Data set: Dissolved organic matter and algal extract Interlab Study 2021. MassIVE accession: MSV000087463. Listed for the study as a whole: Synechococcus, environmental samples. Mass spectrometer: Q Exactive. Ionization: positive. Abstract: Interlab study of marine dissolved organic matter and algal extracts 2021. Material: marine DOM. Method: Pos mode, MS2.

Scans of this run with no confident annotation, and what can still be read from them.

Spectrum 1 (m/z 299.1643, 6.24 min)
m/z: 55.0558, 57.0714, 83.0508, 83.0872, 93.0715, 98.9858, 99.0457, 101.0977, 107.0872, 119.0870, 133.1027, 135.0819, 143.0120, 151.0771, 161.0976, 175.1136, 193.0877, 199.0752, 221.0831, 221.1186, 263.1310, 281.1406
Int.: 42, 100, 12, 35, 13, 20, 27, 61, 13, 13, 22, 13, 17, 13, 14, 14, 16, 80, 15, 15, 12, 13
Likely Bis(2-butoxyethyl) hydrogen phosphate, CCCCOCCOP(=O)(O)OCCOCCCC or a close isomer (C12H27O6P, [M+H]+). Class: Organic phosphoric acids and derivatives.
Annotated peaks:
- 55.0558: C4H7+
- 57.0714: C4H9+
- 83.0508: C5H7O+
- 83.0872: C6H11+
- 93.0715: C7H9+
- 98.9858: H4O4P+
- 99.0457: C5H7O2+
- 101.0977: C6H13O+
- 107.0872: C8H11+
- 119.0870: C9H11+
- 143.0120: C2H8O5P+
- 151.0771: C9H11O2+
- 161.0976: C11H13O+
- 199.0752: C6H16O5P+
Chance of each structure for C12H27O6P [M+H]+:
- Bis(2-butoxyethyl) hydrogen phosphate, CCCCOCCOP(=O)(O)OCCOCCCC (0.44)
- not listed (0.56)

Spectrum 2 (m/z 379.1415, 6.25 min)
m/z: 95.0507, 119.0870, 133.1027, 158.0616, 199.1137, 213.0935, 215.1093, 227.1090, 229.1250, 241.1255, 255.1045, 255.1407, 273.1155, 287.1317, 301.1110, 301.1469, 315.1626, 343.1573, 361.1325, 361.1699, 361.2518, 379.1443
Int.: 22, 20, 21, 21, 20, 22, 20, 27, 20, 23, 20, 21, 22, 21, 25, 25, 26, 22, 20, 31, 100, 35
Tentative composition C19H23O8+.
Annotated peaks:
- 95.0507: C6H7O+
- 119.0870: C9H11+
- 199.1137: C14H15O+
- 213.0935: C14H13O2+
- 215.1093: C14H15O2+
- 227.1090: C15H15O2+
- 229.1250: C15H17O2+
- 241.1255: C16H17O2+
- 255.1045: C16H15O3+
- 255.1407: C17H19O2+
- 273.1155: C16H17O4+
- 287.1317: C17H19O4+ (C2H4O4 lost)
- 301.1110: C17H17O5+ (C2H6O3 lost)
- 301.1469: C18H21O4+ (CH2O4 lost)
- 361.1325: C19H21O7+ (H2O lost)
- 379.1443: C19H23O8+ (precursor)

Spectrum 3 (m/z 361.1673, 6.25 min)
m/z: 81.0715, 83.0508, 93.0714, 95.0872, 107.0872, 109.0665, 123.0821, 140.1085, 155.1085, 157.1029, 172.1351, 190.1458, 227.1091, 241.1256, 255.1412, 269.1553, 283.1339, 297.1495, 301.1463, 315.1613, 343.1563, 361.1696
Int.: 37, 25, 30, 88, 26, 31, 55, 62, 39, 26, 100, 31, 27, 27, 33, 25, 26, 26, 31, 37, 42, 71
Ion C20H25O6+, likely [M+H]+ of C20H24O6; structure open.
Annotated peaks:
- 81.0715: C6H9+
- 83.0508: C5H7O+
- 93.0714: C7H9+
- 95.0872: C7H11+
- 107.0872: C8H11+
- 109.0665: C7H9O+
- 155.1085: C9H15O2+
- 157.1029: C12H13+
- 227.1091: C15H15O2+
- 241.1256: C16H17O2+
- 255.1412: C17H19O2+
- 269.1553: C18H21O2+ (C2H4O4 lost)
- 301.1463: C18H21O4+ (C2H4O2 lost)
- 315.1613: C19H23O4+ (CH2O2 lost)
- 343.1563: C20H23O5+ (H2O lost)
- 361.1696: C20H25O6+ (precursor)
